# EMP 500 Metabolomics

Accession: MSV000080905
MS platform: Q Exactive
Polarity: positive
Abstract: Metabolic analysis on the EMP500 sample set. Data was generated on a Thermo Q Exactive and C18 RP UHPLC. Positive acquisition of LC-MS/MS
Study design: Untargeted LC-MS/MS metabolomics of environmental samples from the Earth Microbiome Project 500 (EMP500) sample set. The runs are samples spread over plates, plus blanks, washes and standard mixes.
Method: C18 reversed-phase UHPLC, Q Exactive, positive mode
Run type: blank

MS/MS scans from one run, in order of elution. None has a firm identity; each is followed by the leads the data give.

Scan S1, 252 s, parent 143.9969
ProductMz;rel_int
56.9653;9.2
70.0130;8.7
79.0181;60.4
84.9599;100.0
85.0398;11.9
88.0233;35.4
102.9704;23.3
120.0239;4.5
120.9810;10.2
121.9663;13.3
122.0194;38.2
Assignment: Likely inorganic or metal-containing ion. This scan alone may not settle the call.

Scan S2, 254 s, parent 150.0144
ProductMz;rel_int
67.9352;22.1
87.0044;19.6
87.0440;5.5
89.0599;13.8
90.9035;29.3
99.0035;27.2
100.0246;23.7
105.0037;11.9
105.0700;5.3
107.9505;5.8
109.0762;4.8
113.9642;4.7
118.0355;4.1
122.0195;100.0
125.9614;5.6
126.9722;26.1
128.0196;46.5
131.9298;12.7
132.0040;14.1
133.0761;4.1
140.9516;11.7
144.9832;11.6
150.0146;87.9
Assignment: Likely inorganic or metal-containing ion. This scan alone may not settle the call.

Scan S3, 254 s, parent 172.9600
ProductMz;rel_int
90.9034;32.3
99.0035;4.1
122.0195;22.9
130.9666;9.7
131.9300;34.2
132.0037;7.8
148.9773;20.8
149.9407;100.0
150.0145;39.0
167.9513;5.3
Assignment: Likely inorganic or metal-containing ion.

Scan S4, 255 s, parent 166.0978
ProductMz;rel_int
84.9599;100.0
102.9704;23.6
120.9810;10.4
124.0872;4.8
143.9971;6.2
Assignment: Ion formula probably C8H12N3O+. This spectrum alone may not be enough to confirm it. Some main peaks are unassigned, so the spectrum may be mixed.

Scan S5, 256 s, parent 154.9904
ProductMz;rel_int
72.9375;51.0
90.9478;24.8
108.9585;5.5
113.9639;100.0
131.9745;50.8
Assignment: Likely inorganic or metal-containing ion.

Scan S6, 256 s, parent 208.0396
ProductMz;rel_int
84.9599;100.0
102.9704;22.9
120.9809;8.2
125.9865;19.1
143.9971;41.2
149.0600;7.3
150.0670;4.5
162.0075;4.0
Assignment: Probably not a sample metabolite as such: calcium adduct ion, CaC7H10N3O2+.

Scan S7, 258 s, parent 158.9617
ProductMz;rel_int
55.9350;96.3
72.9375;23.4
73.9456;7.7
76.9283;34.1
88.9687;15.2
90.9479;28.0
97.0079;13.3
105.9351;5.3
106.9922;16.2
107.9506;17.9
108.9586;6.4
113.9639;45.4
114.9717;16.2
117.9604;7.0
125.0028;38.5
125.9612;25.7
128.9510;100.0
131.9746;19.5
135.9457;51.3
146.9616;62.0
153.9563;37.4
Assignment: Likely inorganic or metal-containing ion.

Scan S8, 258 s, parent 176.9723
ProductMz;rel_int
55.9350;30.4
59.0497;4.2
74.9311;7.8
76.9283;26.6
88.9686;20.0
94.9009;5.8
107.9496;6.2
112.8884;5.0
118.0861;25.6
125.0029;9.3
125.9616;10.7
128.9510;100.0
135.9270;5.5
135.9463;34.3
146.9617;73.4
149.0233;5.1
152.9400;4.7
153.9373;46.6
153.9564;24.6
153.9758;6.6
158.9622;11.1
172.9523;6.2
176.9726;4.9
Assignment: Likely inorganic or metal-containing ion.

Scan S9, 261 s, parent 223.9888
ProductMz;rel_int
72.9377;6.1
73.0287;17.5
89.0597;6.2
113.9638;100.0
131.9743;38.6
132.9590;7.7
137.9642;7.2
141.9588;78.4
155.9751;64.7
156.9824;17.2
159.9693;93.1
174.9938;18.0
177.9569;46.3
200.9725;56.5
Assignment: Likely inorganic or metal-containing ion.

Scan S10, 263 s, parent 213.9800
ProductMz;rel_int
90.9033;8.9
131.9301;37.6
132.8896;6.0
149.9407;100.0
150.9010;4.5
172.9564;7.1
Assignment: Likely inorganic or metal-containing ion.

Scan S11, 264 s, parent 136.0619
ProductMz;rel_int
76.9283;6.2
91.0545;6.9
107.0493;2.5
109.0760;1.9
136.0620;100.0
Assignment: Ion formula probably C5H6N5+. This scan alone may not settle the call.

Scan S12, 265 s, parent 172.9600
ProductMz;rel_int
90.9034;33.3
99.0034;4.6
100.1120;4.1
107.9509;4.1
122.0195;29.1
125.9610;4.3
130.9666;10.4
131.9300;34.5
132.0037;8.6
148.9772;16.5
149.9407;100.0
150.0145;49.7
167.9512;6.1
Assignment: Likely inorganic or metal-containing ion.

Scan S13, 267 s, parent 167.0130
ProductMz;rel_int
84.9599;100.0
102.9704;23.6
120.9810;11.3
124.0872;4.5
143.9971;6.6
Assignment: Likely inorganic or metal-containing ion.

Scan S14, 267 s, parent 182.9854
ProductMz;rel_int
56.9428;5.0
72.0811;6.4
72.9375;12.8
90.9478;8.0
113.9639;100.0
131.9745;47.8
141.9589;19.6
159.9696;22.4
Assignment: Likely inorganic or metal-containing ion.

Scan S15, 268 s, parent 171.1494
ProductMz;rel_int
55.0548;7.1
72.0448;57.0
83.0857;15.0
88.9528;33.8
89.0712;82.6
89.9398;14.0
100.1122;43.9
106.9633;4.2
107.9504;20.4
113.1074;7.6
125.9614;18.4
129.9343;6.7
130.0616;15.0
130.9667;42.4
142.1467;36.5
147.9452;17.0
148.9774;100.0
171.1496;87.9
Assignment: Ion C9H19N2O+, likely [M+H]+ of C9H18N2O; structure open.

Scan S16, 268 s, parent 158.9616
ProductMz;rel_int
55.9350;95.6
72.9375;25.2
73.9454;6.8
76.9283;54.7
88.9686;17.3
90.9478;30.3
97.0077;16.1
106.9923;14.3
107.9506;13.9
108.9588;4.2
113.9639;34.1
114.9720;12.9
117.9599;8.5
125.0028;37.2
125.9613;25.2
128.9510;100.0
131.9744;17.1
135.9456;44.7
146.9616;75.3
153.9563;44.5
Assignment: Likely inorganic or metal-containing ion.

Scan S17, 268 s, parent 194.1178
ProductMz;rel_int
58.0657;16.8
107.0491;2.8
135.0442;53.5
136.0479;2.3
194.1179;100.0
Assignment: [M]+ of C11H16NO2; best candidate, uncertain: (4-carboxyphenyl)methyl-trimethylazanium, C[N+](C)(C)Cc1ccc(C(=O)O)cc1.
Annotated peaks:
58.0657 C3H8N+ (C8H8O2 lost)
107.0491 C7H7O+ (C4H9NO lost)
135.0442 C8H7O2+ (C3H9N lost)
194.1179 C11H16NO2+ (precursor)
Candidates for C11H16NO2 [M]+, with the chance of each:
(4-carboxyphenyl)methyl-trimethylazanium, C[N+](C)(C)Cc1ccc(C(=O)O)cc1 (0.58)
(3-carboxyphenyl)methyl-trimethylazanium, C[N+](C)(C)Cc1cccc(C(=O)O)c1 (0.06)
none of these (0.36)

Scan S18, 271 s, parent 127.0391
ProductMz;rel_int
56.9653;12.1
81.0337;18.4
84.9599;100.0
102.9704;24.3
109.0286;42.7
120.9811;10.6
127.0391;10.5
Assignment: Ion formula probably C6H7O3+. Some main peaks are unassigned, so the spectrum may be mixed.

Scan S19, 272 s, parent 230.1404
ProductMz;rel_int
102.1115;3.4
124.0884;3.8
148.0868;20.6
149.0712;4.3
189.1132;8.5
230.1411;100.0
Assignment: Ion formula probably C12H16N5+.
Annotated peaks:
148.0868 C8H10N3+ (C4H6N2 lost)
189.1132 C10H13N4+ (C2H3N lost)
230.1411 C12H16N5+ (precursor)
